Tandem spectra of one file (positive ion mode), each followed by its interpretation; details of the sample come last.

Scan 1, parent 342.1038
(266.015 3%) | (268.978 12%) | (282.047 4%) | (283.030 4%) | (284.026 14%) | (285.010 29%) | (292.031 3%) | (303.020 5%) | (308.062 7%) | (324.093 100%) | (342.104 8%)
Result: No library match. Formula candidates: C21H13FN3O+ (57% of fragment height); C15H21ClN3O2S+ (57% of fragment height). Losses from the precursor: H2O to 324.093. RT 7.8 min.

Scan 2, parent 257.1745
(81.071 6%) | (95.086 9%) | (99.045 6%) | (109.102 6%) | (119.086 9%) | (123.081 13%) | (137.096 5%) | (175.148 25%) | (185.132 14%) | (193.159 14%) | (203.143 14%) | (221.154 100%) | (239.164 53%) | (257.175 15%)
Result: C14H25O4+; most likely C14H24O4 as [M+H]+. No structure assigned. RT 8.2 min.
Peak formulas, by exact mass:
  257.175 = C14H25O4+ precursor
  239.164 = C14H23O3+ (H2O lost)
  221.154 = C14H21O2+ (2 H2O lost)
  203.143 = C14H19O+ (3 H2O lost)
  193.159 = C13H21O+ (CH2O2 + H2O lost)
  185.132 = C14H17+ (H8O4 lost)
  175.148 = C13H19+ (CH6O4 lost)
  137.096 = C9H13O+
  123.081 = C8H11O+
  119.086 = C9H11+
  109.102 = C8H13+
  99.045 = C5H7O2+
  95.086 = C7H11+
  81.071 = C6H9+

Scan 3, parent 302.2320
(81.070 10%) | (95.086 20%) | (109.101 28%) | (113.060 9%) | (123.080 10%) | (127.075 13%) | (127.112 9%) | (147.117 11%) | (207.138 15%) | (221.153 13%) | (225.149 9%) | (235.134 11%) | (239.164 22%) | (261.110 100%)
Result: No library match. Formula: undetermined. By mass alone: 127.112 C8H15O+, 113.060 C6H9O2+, 109.101 C8H13+, 95.086 C7H11+, 81.070 C6H9+. RT 7.5 min.

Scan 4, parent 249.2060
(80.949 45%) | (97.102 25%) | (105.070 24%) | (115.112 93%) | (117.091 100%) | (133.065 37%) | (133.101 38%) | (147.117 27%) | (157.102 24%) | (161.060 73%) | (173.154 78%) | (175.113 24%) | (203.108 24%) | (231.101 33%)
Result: C13H29O4+; most likely C13H28O4 as [M+H]+. No structure assigned. A better scan would help confirm this. RT 8.1 min.
Peak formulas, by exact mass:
  173.154 = C10H21O2+ (C3H8O2 lost)
  147.117 = C11H15+
  133.101 = C10H13+
  117.091 = C6H13O2+
  115.112 = C7H15O+
  105.070 = C8H9+
  97.102 = C7H13+

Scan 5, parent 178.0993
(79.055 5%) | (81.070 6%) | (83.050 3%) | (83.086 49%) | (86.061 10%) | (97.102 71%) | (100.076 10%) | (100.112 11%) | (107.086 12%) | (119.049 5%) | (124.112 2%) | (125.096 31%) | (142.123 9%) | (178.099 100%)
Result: [M+H]+ of C8H16ClNO; best candidate, uncertain: 8-chlorooctanamide, NC(=O)CCCCCCCCl. RT 6.6 min.
Ranked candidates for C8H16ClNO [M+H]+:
  8-chlorooctanamide, NC(=O)CCCCCCCCl (64%)
  not listed (36%)
Peak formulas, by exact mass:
  178.099 = C8H17ClNO+ precursor
  142.123 = C8H16NO+ (HCl lost)
  100.112 = C6H14N+ (C2H3ClO lost)
  100.076 = C5H10NO+ (C3H7Cl lost)
  97.102 = C7H13+ (CH4ClNO lost)
  86.061 = C4H8NO+ (C4H9Cl lost)
  83.086 = C6H11+ (C2H6ClNO lost)
  81.070 = C6H9+ (C2H8ClNO lost)
  79.055 = C6H7+ (C2H10ClNO lost)

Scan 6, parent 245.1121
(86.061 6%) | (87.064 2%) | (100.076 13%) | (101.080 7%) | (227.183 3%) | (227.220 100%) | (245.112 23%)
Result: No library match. Formula: undetermined. By mass alone: 100.076 C5H10NO+, 86.061 C4H8NO+. RT 7.5 min.

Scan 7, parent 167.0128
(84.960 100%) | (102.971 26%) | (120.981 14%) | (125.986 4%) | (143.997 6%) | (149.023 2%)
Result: Reads as inorganic or metal-containing ion. RT 7.9 min.

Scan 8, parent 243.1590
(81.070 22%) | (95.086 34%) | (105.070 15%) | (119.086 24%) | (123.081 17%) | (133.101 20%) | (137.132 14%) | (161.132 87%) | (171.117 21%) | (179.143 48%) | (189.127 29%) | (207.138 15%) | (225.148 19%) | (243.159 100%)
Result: C13H23O4+; most likely C13H22O4 as [M+H]+. No structure assigned. Likely class: Fatty Acyls. RT 7.8 min.
Peak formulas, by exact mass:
  243.159 = C13H23O4+ precursor
  225.148 = C13H21O3+ (H2O lost)
  207.138 = C13H19O2+ (2 H2O lost)
  189.127 = C13H17O+ (3 H2O lost)
  179.143 = C12H19O+ (CH2O2 + H2O lost)
  171.117 = C13H15+ (H8O4 lost)
  161.132 = C12H17+ (CH6O4 lost)
  137.132 = C10H17+
  133.101 = C10H13+
  123.081 = C8H11O+
  119.086 = C9H11+
  105.070 = C8H9+
  95.086 = C7H11+
  81.070 = C6H9+

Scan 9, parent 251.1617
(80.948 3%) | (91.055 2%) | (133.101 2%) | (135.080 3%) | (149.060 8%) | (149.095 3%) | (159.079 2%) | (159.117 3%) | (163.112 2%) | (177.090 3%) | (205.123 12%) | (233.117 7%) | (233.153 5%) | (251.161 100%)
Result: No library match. Formula: undetermined. Losses from the precursor: H2O to 233.153. RT 8.1 min.

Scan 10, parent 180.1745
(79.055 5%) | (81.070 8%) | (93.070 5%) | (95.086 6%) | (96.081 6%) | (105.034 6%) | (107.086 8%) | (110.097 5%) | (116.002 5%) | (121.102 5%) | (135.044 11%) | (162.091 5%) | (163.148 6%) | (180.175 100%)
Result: Ion formula C12H22N+; adduct and structure open. May be an in-source fragment. RT 7.4 min.
Peak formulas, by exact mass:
  180.175 = C12H22N+ precursor
  163.148 = C12H19+ (NH3 lost)
  121.102 = C9H13+ (C3H9N lost)
  110.097 = C7H12N+ (C5H10 lost)
  107.086 = C8H11+ (C4H11N lost)
  96.081 = C6H10N+ (C6H12 lost)
  95.086 = C7H11+ (C5H11N lost)
  93.070 = C7H9+ (C5H13N lost)
  81.070 = C6H9+ (C6H13N lost)
  79.055 = C6H7+

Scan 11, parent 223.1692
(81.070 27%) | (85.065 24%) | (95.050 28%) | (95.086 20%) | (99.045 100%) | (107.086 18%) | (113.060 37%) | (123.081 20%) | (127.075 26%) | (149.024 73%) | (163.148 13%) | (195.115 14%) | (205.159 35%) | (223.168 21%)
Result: C14H23O2+; most likely C14H22O2 as [M+H]+. No structure assigned. RT 8.3 min.
Ranked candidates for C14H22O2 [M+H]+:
  Rishitin, C=C(C)C1CCC2=C(C1)C(C)C(O)C(O)C2 (14%)
  [(2E,6Z)-nona-2,6-dienyl] (E)-2-methylbut-2-enoate, CC=C(C)C(=O)OCC=CCCC=CCC (5%)
  [(2E)-3,7-dimethylocta-2,6-dienyl] (E)-but-2-enoate, CC=CC(=O)OCC=C(C)CCC=C(C)C (4%)
  not listed (77%)
Peak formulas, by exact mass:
  223.168 = C14H23O2+ precursor
  205.159 = C14H21O+ (H2O lost)
  163.148 = C12H19+ (C2H4O2 lost)
  127.075 = C7H11O2+ (C7H12 lost)
  123.081 = C8H11O+
  113.060 = C6H9O2+
  107.086 = C8H11+
  99.045 = C5H7O2+
  95.086 = C7H11+
  95.050 = C6H7O+
  85.065 = C5H9O+
  81.070 = C6H9+

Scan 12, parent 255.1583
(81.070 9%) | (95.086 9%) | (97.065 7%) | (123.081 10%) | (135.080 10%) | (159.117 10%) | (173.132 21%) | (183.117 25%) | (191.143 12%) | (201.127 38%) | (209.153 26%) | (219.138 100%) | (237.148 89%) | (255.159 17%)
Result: C14H23O4+; most likely C14H22O4 as [M+H]+. No structure assigned. RT 7.2 min.
Peak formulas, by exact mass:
  255.159 = C14H23O4+ precursor
  237.148 = C14H21O3+ (H2O lost)
  219.138 = C14H19O2+ (2 H2O lost)
  201.127 = C14H17O+ (3 H2O lost)
  183.117 = C14H15+ (H8O4 lost)
  173.132 = C13H17+ (CH6O4 lost)
  159.117 = C12H15+ (C2H8O4 lost)
  135.080 = C9H11O+
  123.081 = C8H11O+
  97.065 = C6H9O+
  95.086 = C7H11+
  81.070 = C6H9+

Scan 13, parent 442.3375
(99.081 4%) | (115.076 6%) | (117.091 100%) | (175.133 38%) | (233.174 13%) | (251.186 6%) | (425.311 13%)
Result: Likely PPG (7), CC(O)COC(C)COC(C)COC(C)COC(C)COC(C)COC(C)CO (C21H44O8, [M+NH4]+). RT 7.0 min.
Ranked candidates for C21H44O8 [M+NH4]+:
  PPG (7), CC(O)COC(C)COC(C)COC(C)COC(C)COC(C)COC(C)CO (76%)
  CC(O)COCC(C)OCC(C)OCC(C)OCC(C)OCC(C)OCC(C)O (4%)
  not listed (20%)
Peak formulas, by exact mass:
  425.311 = C21H45O8+ (NH3 lost)
  251.186 = C12H27O5+
  175.133 = C9H19O3+
  117.091 = C6H13O2+
  115.076 = C6H11O2+

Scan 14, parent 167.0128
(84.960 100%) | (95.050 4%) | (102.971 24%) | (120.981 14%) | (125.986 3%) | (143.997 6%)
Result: Reads as inorganic or metal-containing ion. RT 6.7 min.

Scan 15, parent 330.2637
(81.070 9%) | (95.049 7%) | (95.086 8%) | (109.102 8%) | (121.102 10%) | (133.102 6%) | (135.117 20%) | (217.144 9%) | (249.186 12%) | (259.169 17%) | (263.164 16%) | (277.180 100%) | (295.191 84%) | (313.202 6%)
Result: Ion formula probably C18H36NO4+. Another ion of the same compound would help confirm this. Much of the strong signal is not assigned to this ion. RT 8.4 min.

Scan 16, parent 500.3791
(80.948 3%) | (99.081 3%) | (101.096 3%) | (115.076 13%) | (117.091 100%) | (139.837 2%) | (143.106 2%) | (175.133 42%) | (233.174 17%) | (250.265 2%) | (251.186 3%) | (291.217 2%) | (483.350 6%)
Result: Likely PPG (8), CC(O)COC(C)COC(C)COC(C)COC(C)COC(C)COC(C)COC(C)CO (C24H50O9, [M+NH4]+). RT 7.8 min.
Ranked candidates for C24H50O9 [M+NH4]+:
  PPG (8), CC(O)COC(C)COC(C)COC(C)COC(C)COC(C)COC(C)COC(C)CO (77%)
  OCCCOCCCOCCCOCCCOCCCOCCCOCCCOCCCO (5%)
  CC(O)COC(C)COC(C)COC(C)COCC(C)OCC(C)OCC(C)OCC(C)O (4%)
  not listed (14%)
Peak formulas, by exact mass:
  175.133 = C9H19O3+
  117.091 = C6H13O2+
  115.076 = C6H11O2+

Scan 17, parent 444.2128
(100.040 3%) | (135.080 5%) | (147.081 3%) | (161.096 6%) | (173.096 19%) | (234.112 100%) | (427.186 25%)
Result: Likely CC(C)(c1ccc(OCC2CNC(=O)O2)cc1)c1ccc(OCC2CNC(=O)O2)cc1 (C23H26N2O6, [M+NH4]+). Likely class: Benzene and substituted derivatives. RT 8.1 min.
Ranked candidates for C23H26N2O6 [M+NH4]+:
  CC(C)(c1ccc(OCC2CNC(=O)O2)cc1)c1ccc(OCC2CNC(=O)O2)cc1 (73%)
  not listed (27%)
Peak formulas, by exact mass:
  234.112 = C13H16NO3+ from *C(C)(C)c1ccc(OCC2CNC(=O)O2)cc1
  173.096 = C12H13O+
  161.096 = C11H13O+
  135.080 = C9H11O+

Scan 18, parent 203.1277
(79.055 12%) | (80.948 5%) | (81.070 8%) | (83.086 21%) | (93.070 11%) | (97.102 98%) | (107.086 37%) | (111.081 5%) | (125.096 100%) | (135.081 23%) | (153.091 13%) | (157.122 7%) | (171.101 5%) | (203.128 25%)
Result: Tentatively COC(=O)CCCCCCCC(=O)O or a related isomer (C10H18O4, [M+H]+). RT 7.1 min.
Ranked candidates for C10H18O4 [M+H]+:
  COC(=O)CCCCCCCC(=O)O (38%)
  Sebacic acid, O=C(O)CCCCCCCCC(=O)O (9%)
  not listed (53%)
Peak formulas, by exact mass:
  203.128 = C10H19O4+ precursor
  157.122 = C9H17O2+ (CH2O2 lost)
  153.091 = C9H13O2+ (CH6O2 lost)
  135.081 = C9H11O+ (CH8O3 lost)
  125.096 = C8H13O+ (C2H6O3 lost)
  111.081 = C7H11O+ (C3H8O3 lost)
  107.086 = C8H11+ (C2H8O4 lost)
  97.102 = C7H13+
  93.070 = C7H9+
  83.086 = C6H11+
  81.070 = C6H9+
  79.055 = C6H7+

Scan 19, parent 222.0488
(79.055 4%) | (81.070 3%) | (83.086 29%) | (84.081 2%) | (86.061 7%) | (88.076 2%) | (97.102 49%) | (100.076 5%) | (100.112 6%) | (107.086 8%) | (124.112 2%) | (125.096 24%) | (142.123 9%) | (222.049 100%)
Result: [M+H]+ of C8H16BrNO; best candidate, uncertain: 8-bromooctanamide, NC(=O)CCCCCCCBr. RT 7.0 min.
Ranked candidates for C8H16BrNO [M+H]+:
  8-bromooctanamide, NC(=O)CCCCCCCBr (51%)
  not listed (49%)
Peak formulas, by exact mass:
  222.049 = C8H17BrNO+ precursor
  142.123 = C8H16NO+ (HBr lost)
  124.112 = C8H14N+ (H3BrO lost)
  107.086 = C8H11+
  100.112 = C6H14N+
  100.076 = C5H10NO+
  97.102 = C7H13+
  86.061 = C4H8NO+
  83.086 = C6H11+
  81.070 = C6H9+
  79.055 = C6H7+

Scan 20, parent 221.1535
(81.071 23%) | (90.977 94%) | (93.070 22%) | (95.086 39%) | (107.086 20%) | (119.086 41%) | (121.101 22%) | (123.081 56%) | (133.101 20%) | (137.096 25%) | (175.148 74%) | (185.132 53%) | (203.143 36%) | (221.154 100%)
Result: Ion formula C14H21O2+; adduct and structure open. RT 8.2 min.
Peak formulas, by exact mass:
  221.154 = C14H21O2+ precursor
  203.143 = C14H19O+ (H2O lost)
  185.132 = C14H17+ (2 H2O lost)
  175.148 = C13H19+ (CH2O2 lost)
  137.096 = C9H13O+ (C5H8O lost)
  133.101 = C10H13+ (C4H8O2 lost)
  123.081 = C8H11O+ (C6H10O lost)
  121.101 = C9H13+
  119.086 = C9H11+
  107.086 = C8H11+
  95.086 = C7H11+
  93.070 = C7H9+
  81.071 = C6H9+

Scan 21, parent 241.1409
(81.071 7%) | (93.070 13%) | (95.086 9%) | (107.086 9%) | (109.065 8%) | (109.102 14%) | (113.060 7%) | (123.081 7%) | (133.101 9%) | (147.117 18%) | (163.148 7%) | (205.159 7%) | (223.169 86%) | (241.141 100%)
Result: Ion formula C11H22NaO4+; adduct and structure open. Another ion of the same compound would help confirm this. RT 7.9 min.

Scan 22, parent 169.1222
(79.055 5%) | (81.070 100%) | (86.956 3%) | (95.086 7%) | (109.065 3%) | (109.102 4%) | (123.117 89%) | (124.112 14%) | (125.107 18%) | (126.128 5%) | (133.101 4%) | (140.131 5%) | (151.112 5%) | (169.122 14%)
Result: C10H17O2+; most likely C10H16O2 as [M+H]+. No structure assigned. RT 6.4 min.
Ranked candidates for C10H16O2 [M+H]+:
  Chrysanthemic acid, CC(C)=CC1C(C(=O)O)C1(C)C (5%)
  CC1COC(=O)C2C(C)CCC12 (5%)
  not listed (90%)
Peak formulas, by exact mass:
  169.122 = C10H17O2+ precursor
  151.112 = C10H15O+ (H2O lost)
  133.101 = C10H13+ (2 H2O lost)
  123.117 = C9H15+ (CH2O2 lost)
  95.086 = C7H11+ (C3H6O2 lost)
  81.070 = C6H9+ (C4H8O2 lost)
  79.055 = C6H7+ (C4H10O2 lost)

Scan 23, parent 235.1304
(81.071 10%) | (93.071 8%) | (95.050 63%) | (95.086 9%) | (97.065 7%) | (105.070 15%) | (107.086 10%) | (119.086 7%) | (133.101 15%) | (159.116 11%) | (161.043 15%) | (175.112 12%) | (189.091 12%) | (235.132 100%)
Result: C12H20NaO3+; most likely C12H20O3 as [M+Na]+. No structure assigned. Another ion of the same compound would help confirm this. RT 8.3 min.
Peak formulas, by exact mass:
  235.132 = C12H20NaO3+ precursor
  175.112 = C12H15O+ (H5NaO2 lost)
  159.116 = C12H15+ (H5NaO3 lost)
  133.101 = C10H13+
  119.086 = C9H11+
  107.086 = C8H11+
  105.070 = C8H9+
  97.065 = C6H9O+
  95.086 = C7H11+
  95.050 = C6H7O+
  93.071 = C7H9+
  81.071 = C6H9+

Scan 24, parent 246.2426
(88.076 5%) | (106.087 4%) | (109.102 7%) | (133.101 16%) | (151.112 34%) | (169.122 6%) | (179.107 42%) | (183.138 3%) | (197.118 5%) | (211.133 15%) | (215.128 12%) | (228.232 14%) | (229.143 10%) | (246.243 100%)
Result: Ion formula C14H32NO2+; adduct and structure open. RT 7.4 min.

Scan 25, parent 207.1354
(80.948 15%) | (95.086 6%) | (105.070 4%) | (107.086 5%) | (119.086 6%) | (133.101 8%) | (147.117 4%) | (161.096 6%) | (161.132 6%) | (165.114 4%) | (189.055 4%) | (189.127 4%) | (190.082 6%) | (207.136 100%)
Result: Ion formula C11H20NaO2+; adduct and structure open. Another ion of the same compound would help confirm this. RT 7.7 min.

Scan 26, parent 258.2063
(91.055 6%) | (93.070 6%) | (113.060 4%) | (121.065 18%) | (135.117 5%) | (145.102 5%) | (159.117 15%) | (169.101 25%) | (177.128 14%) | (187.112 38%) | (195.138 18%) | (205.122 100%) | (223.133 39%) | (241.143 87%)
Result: Ion formula probably C14H28NO3+. Much of the strong signal is not assigned to this ion. RT 6.6 min.

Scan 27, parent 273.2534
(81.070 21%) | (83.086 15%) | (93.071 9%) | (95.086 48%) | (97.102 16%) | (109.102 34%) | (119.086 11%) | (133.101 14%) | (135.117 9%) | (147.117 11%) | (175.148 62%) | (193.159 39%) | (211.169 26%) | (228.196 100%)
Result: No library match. Formula candidates: C15H33N2O2+ (68% of fragment height). Losses from the precursor: C2H7N to 228.196. By mass alone: 97.102 C7H13+, 83.086 C6H11+. RT 8.2 min.

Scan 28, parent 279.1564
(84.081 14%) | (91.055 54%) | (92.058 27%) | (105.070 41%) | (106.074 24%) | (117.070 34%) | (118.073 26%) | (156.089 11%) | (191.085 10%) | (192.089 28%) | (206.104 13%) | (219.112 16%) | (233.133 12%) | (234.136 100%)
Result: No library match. Formula: undetermined. Losses from the precursor: CH3NO to 234.136. By mass alone: 84.081 C5H10N+. RT 7.5 min.

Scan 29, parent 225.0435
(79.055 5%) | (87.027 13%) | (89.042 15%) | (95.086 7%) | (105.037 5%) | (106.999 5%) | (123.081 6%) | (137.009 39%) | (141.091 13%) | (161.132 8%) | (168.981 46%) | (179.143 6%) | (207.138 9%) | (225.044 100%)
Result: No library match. Formula: undetermined. Losses from the precursor: C4H8 to 168.981. By mass alone: 79.055 C6H7+. RT 7.2 min.

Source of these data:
Acquired on: Q Exactive
This injection: run type: blank
Study: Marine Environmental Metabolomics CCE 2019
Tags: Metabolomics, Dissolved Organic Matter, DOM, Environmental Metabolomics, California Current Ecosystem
